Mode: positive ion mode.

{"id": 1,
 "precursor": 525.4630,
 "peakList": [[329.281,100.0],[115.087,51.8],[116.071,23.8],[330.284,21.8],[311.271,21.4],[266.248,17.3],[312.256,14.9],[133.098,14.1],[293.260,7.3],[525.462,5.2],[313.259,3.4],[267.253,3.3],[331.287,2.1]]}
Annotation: Tentative formulas, best first: C31H61N2O4+ (score 0.83, explains 77%). If right, neutral C31H60N2O4, [M+H]+. If C31H61N2O4+: fragment formulas: 329.281 C18H37N2O3+, 312.256 C18H34NO3+, 311.271 C18H35N2O2+, 293.260 C18H33N2O+, 266.248 C17H32NO+, 133.098 C5H13N2O2+, 116.071 C5H10NO2+, 115.087 C5H11N2O+. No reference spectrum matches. Elutes at 9.3 min.

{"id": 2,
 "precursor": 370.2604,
 "peakList": [[156.066,100.0,"C7H10NO3+"],[139.040,43.5,"C7H7O3+"],[157.051,22.5,"C7H9O4+"],[111.045,21.5,"C6H7O2+"],[114.057,19.4],[157.069,16.2],[174.075,15.1],[110.061,15.0,"C6H8NO+"],[95.088,13.7],[82.066,12.6,"C5H8N+"],[370.259,12.3,"C20H36NO5+ precursor"],[197.192,10.8,"C13H25O+"],[138.053,9.9],[214.220,9.3],[112.077,7.3,"C6H10NO+"],[123.116,7.0],[96.043,6.7],[99.044,6.7,"C5H7O2+"]]}
Annotation: Tentative composition C20H36NO5+. (p = 0.82). Elutes at 7.2 min.

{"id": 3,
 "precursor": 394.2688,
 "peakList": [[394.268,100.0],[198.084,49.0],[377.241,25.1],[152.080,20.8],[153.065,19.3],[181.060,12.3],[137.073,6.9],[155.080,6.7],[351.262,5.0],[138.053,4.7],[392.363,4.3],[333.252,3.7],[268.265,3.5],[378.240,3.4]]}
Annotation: C19H37N3NaO4+; most likely C19H37N3O4 as [M+Na]+. No structure assigned. Elutes at 6.4 min.

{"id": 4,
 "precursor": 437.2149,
 "peakList": [[316.196,100.0,"C16H30NO3S+"],[151.984,70.5,"C3H6NO2S2+"],[122.028,64.3,"C3H8NO2S+"],[241.032,54.5,"C6H13N2O4S2+"],[120.012,23.6,"C3H6NO2S+"],[317.200,17.3],[318.207,12.3,"C19H28NO3+"],[195.027,11.8],[120.996,11.8,"C3H5O3S+"],[197.192,10.5,"C13H25O+"],[178.000,8.9,"C5H8NO2S2+"],[222.223,8.8,"C15H28N+"],[154.000,8.1,"C3H8NO2S2+"],[153.981,7.2,"C2H4NO5S+"],[95.086,7.0,"C7H11+"],[270.191,7.0,"C15H28NOS+"],[242.035,6.0],[109.102,4.5,"C8H13+"]]}
Annotation: [M+H]+ of C19H36N2O5S2; probably CCCCCCCCCCCCC(=O)NC(CSSCC(N)C(=O)O)C(=O)O or a near isomer. Likely class: Carboxylic acids and derivatives. (p = 0.73). Elutes at 5.9 min.
Chance of each structure for C19H36N2O5S2 [M+H]+: CCCCCCCCCCCCC(=O)NC(CSSCC(N)C(=O)O)C(=O)O: 0.73; none of these: 0.27

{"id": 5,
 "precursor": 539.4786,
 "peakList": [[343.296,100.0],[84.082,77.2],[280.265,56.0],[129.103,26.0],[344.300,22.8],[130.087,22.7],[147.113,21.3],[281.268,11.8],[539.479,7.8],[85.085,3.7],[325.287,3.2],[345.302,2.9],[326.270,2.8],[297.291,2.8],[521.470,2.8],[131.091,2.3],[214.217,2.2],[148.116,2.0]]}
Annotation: Tentative formulas, best first: C32H63N2O4+ (score 0.90, explains 79%). If right, neutral C32H62N2O4, [M+H]+. If C32H63N2O4+: fragments: 343.296 C19H39N2O3+, 280.265 C18H34NO+, 147.113 C6H15N2O2+, 130.087 C6H12NO2+, 129.103 C6H13N2O+, 84.082 C5H10N+. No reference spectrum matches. Elutes at 9.4 min.

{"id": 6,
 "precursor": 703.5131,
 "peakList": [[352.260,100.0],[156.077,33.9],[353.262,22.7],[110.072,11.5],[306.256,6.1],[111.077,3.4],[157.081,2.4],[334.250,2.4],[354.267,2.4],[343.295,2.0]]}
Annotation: The ion at 352.260 would be the monomer if this is a proton-bound dimer. Small ions: 156.077 C6H10N3O2+, 110.072 C5H8N3+. No confident formula. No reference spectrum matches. Elutes at 5.7 min.

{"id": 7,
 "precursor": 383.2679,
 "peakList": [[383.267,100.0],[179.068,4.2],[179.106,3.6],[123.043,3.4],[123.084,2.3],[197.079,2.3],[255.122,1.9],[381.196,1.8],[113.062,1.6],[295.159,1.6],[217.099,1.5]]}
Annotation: Composition C22H36N2NaO2+; not identified further. Another ion of the same compound would help confirm this. Elutes at 7.8 min.

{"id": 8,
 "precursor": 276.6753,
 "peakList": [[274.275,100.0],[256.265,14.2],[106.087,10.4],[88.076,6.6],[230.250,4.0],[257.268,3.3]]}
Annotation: No confident formula. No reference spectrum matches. Elutes at 5.6 min.

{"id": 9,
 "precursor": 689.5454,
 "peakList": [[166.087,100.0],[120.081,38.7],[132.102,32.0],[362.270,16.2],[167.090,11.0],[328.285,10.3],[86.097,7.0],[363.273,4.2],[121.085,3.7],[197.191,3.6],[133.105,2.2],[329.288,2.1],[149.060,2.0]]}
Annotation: Small ions: 120.081 C8H10N+, 86.097 C5H12N+. Often a marker: 120.081 (phenylalanine immonium); isomers are possible. No confident formula. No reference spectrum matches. Elutes at 7.9 min.

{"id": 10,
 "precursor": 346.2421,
 "peakList": [[133.032,100.0,"C5H9O2S+"],[150.059,92.4,"C5H12NO2S+"],[104.053,72.9,"C4H10NS+"],[298.238,34.9,"C17H32NO3+ (loss of CH4S)"],[252.232,13.8],[102.056,10.1,"C4H8NO2+"],[222.222,8.0,"C15H28N+"],[95.086,7.4,"C7H11+"],[134.035,6.3],[299.242,6.0],[151.062,5.8],[109.102,4.6,"C8H13+"],[105.056,4.1],[135.029,3.8],[87.027,2.9],[197.190,2.9],[152.055,2.9],[253.237,2.7]]}
Annotation: C18H36NO3S+; most likely C18H35NO3S as [M+H]+. No structure assigned. (p = 0.99). Elutes at 7.6 min.
Chance of each structure for C18H35NO3S [M+H]+: Met-C13:0, CCCCCCCCCCCCC(=O)NC(CCSC)C(=O)O (in silico): 0.11; none of these: 0.89

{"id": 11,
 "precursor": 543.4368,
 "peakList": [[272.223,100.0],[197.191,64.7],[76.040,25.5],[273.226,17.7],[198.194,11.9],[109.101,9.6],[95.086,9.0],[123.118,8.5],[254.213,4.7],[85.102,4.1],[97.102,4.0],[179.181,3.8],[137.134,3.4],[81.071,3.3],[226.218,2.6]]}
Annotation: The ion at 272.223 would be the monomer if this is a proton-bound dimer. Small ions: 123.118 C9H15+, 109.101 C8H13+, 95.086 C7H11+, 76.040 C2H6NO2+. No confident formula. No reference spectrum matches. Elutes at 7.0 min.

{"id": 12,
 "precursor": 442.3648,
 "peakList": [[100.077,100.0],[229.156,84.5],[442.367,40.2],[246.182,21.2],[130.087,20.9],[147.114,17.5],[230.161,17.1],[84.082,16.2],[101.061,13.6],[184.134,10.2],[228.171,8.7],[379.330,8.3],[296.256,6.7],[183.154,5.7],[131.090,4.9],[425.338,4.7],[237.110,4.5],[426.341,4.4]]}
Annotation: Tentative formulas, best first: C24H48N3O4+ (score 0.85, explains 58%). If right, neutral C24H47N3O4, [M+H]+. If C24H48N3O4+: main product ions: 246.182 C11H24N3O3+, 229.156 C11H21N2O3+, 228.171 C11H22N3O2+, 184.134 C10H18NO2+, 147.114 C6H15N2O2+, 130.087 C6H12NO2+, 101.061 C5H9O2+, 100.077 C5H10NO+, 84.082 C5H10N+. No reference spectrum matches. Elutes at 5.9 min.

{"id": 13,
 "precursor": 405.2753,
 "peakList": [[146.061,100.0,"C9H8NO+"],[209.094,58.1,"C10H13N2O3+"],[118.066,49.5,"C8H8N+"],[163.088,45.2,"C9H11N2O+"],[214.217,37.3,"C13H28NO+"],[240.235,23.6,"C15H30NO+"],[191.082,12.3,"C10H11N2O2+"],[145.080,10.3],[119.070,9.9],[147.064,8.1],[210.099,6.9],[215.221,6.7],[192.083,5.2],[117.060,3.9],[164.089,3.6]]}
Annotation: Tentative composition C21H38N2NaO4+. This scan alone may not settle the call. (p = 0.58). Elutes at 7.3 min.

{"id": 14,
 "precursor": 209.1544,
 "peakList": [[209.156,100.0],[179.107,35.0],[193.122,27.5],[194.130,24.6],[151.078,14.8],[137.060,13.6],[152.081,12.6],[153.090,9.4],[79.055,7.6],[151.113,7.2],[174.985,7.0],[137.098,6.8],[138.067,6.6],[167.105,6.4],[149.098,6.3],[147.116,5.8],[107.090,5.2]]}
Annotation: Tentative composition C13H21O2+. This spectrum alone may not be enough to confirm it. Elutes at 5.9 min.

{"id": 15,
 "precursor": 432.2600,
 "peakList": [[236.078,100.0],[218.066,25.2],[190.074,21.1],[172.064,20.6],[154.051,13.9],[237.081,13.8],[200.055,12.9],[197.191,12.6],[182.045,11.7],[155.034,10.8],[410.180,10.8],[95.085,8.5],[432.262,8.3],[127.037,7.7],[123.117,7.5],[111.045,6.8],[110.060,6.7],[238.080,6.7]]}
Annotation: Small ions: 154.051 C7H8NO3+, 123.117 C9H15+. No confident formula. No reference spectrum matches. Elutes at 6.4 min.

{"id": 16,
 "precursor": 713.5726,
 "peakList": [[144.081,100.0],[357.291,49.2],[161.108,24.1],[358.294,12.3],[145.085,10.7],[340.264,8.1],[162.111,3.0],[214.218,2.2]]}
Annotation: Small ions: 161.108 C10H13N2+, 144.081 C10H10N+. No confident formula. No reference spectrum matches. Elutes at 8.3 min.

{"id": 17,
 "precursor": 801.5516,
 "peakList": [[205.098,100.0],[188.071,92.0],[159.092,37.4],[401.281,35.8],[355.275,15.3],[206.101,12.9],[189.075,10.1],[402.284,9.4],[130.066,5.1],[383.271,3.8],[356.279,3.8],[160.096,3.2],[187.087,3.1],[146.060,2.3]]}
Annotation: Small ions: 159.092 C10H11N2+, 130.066 C9H8N+. Often a marker: 159.092 (tryptophan immonium); isomers are possible. No confident formula. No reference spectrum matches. Elutes at 7.7 min.

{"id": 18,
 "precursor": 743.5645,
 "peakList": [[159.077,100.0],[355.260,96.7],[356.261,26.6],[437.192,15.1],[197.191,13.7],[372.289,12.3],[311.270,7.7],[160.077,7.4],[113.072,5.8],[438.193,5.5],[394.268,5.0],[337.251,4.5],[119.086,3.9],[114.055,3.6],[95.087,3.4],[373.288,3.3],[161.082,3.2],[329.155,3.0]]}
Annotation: Small ions: 159.077 C6H11N2O3+, 113.072 C5H9N2O+. No confident formula. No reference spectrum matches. Elutes at 6.4 min.

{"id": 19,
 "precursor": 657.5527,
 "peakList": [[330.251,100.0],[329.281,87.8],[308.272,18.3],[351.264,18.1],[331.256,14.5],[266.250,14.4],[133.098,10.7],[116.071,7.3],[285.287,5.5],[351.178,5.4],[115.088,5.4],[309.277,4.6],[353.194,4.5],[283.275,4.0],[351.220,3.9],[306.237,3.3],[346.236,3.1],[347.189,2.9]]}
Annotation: The ion at 329.281 would be the monomer if this is a proton-bound dimer. Small ions: 133.098 C5H13N2O2+, 116.071 C5H10NO2+. No confident formula. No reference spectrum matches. Elutes at 5.8 min.

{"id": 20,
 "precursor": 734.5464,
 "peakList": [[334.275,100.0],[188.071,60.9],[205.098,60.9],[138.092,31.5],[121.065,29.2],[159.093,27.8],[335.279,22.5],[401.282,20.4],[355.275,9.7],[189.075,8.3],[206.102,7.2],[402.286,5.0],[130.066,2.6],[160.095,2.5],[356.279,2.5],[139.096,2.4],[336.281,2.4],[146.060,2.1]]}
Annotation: Small ions: 159.093 C10H11N2+, 138.092 C8H12NO+, 121.065 C8H9O+. Often a marker: 159.093 (tryptophan immonium); isomers are possible. No confident formula. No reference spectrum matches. Elutes at 7.7 min.

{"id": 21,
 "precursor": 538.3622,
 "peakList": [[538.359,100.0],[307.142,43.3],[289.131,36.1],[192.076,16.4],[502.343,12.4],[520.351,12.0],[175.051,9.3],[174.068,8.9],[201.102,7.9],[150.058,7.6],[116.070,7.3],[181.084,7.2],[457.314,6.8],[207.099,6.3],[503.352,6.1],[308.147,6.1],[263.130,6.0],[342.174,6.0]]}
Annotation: Neutral losses: H2O to 520.351, 2 H2O to 502.343. No confident formula. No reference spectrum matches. Elutes at 5.3 min.

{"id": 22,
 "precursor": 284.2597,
 "peakList": [[214.218,100.0,"C13H28NO+ (loss of C4H6O)"],[88.075,34.6,"C4H10NO+"],[215.219,16.0],[109.102,14.1,"C8H13+"],[95.088,13.5],[107.086,6.2,"C8H11+"],[123.124,5.5]]}
Annotation: C17H34NO2+; most likely C17H33NO2 as [M+H]+. No structure assigned. (p = 0.77). Elutes at 7.5 min.
Chance of each structure for C17H33NO2 [M+H]+: N-(12-oxotridecyl)butanamide, CCCC(=O)NCCCCCCCCCCCC(C)=O: 0.20; N-(4-oxobutyl)tridecanamide, CCCCCCCCCCCCC(=O)NCCCC=O: 0.12; none of these: 0.68

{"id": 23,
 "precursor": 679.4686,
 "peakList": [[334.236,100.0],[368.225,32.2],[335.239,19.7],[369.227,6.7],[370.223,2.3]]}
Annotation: Tentative formulas, best first: C39H64N2NaO6+ (score 0.13, explains 100%). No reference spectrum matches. Elutes at 7.6 min.

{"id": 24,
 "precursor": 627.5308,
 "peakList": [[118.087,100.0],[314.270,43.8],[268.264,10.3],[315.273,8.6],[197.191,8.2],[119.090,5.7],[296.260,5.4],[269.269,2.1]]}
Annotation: Small ions: 118.087 C5H12NO2+. Tentative formulas, best first: C36H71N2O6+ (score 0.15, explains 79%). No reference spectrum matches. Elutes at 7.6 min.

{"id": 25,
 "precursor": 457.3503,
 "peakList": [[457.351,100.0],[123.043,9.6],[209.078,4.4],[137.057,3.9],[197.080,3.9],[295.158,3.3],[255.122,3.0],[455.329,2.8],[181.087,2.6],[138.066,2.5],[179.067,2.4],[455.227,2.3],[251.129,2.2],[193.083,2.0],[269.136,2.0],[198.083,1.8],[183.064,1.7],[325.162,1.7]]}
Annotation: Small ions: 138.066 C6H8N3O+. No confident formula. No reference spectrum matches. Elutes at 11.3 min.

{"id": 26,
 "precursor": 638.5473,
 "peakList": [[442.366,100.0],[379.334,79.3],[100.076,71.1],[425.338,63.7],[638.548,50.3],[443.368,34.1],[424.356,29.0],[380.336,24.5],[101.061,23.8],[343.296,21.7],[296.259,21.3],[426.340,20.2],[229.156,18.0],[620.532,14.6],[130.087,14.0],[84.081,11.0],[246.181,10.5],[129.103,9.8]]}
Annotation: Small ions: 129.103 C6H13N2O+, 101.061 C5H9O2+, 100.076 C5H10NO+, 84.081 C5H10N+. No confident formula. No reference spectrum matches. Elutes at 9.0 min.

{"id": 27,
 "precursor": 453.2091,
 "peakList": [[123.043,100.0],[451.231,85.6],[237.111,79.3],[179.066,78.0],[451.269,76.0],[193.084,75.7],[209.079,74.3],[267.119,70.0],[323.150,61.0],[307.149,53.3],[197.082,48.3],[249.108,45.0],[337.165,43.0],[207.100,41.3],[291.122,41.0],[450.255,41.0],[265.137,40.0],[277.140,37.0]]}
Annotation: Tentative composition C21H34NaO9+. This scan alone may not settle the call. Elutes at 12.1 min.

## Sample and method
MS platform: maXis
Preparation in this study: Fatty acids chemically coupled to amines; crude mixtures analysed by LC-MS/MS on a Bruker maXis Q-ToF in positive mode, Kinetex polar C18 column, water/acetonitrile with 0.1% formic acid gradient.
Material: synthetic N-acyl amide mixture from C13:0 fatty acid
Run type: standard
Method: LC-MS/MS positive mode, maXis Q-ToF
Study: Synthetic mixtures of acyl amides
